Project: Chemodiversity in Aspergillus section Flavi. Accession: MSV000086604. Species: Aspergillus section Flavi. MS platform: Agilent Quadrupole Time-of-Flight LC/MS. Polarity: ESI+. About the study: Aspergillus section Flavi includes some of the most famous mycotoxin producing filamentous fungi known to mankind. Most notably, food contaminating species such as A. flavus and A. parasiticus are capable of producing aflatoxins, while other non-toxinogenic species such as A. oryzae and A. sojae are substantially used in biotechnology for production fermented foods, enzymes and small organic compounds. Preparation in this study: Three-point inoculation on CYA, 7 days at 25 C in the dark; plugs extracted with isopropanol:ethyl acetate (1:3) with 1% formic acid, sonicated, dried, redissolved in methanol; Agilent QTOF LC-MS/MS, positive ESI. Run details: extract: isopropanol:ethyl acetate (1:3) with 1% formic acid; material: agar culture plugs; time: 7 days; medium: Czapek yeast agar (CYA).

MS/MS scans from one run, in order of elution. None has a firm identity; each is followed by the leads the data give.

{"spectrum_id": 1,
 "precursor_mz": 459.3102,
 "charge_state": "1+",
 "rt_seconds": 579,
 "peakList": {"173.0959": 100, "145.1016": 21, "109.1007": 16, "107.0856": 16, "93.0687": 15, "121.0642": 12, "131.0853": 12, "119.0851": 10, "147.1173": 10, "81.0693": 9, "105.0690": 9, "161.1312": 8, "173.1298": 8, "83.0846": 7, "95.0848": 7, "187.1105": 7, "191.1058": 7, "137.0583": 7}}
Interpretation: Main product ions: 173.0959 C12H13O+, 145.1016 C11H13+, 109.1007 C8H13+, 107.0856 C8H11+. C28H43O5+; most likely C28H42O5 as [M+H]+. No structure assigned. (p = 0.84)

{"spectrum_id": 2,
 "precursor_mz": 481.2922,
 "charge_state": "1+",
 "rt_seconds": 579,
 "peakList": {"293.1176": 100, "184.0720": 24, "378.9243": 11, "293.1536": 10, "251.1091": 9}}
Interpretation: Ion formula C28H42NaO5+; adduct and structure open. Another ion of the same compound would help confirm this.

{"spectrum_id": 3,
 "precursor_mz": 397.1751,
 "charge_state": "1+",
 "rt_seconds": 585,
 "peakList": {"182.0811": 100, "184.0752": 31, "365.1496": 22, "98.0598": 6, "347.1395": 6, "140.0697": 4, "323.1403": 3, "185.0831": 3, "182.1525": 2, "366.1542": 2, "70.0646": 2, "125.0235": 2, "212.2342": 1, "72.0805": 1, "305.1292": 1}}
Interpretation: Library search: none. Tentative formulas, best first: C22H25N2O5+ 0.87. If right, neutral C22H24N2O5, [M+H]+. If C22H25N2O5+: main product ions: 365.1496 C21H21N2O4+, 184.0752 C12H10NO+, 182.0811 C9H12NO3+. Neutral losses: CH4O to 365.1496.

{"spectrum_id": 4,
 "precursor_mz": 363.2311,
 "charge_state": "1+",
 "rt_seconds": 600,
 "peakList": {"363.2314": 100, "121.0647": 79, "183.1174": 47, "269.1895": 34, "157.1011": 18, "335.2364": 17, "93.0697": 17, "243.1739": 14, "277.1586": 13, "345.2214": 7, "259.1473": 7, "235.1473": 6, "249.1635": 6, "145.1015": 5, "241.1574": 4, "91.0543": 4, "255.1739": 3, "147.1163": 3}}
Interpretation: Main product ions: 269.1895 C19H25O+, 157.1011 C12H13+, 121.0647 C8H9O+. Best ion formula, uncertain: C25H31O2+. (p = 0.65)

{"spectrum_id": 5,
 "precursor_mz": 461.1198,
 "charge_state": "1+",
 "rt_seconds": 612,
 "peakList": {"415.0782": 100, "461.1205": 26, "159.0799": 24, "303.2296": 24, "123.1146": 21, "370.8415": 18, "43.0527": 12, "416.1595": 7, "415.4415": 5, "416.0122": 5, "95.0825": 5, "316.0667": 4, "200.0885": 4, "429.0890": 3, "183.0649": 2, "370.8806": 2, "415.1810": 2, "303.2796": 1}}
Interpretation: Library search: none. Tentative formulas, best first: C24H22NaO8+ 0.25. Neutral losses: C2H6O to 415.0782.

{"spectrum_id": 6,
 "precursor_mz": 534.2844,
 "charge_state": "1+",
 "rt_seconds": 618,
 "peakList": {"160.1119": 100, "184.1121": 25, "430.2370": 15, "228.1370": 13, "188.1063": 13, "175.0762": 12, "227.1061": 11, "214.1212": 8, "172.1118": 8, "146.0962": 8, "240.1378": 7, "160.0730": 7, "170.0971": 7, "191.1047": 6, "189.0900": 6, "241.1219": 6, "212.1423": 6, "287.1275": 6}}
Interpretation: C32H40NO6+; most likely C32H39NO6 as [M+H]+. No structure assigned. A better scan would help confirm this. (p = 0.77)

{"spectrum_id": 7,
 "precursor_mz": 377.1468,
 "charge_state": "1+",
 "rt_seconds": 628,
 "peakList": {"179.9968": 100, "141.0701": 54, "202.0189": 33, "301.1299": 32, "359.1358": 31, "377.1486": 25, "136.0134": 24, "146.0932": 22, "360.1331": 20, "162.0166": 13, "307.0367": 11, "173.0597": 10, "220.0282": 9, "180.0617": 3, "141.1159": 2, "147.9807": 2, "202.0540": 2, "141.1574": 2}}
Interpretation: Best ion formula, uncertain: C20H22N2NaO4+. Another ion of the same compound would help confirm this. (p = 0.78)

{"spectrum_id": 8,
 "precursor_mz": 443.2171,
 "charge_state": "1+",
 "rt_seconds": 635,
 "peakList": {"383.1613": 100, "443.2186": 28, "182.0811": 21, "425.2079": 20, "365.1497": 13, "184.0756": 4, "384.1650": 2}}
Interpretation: Peaks explained: 425.2079 C24H29N2O5+, 182.0811 C9H12NO3+. Ion formula C24H31N2O6+; adduct and structure open.
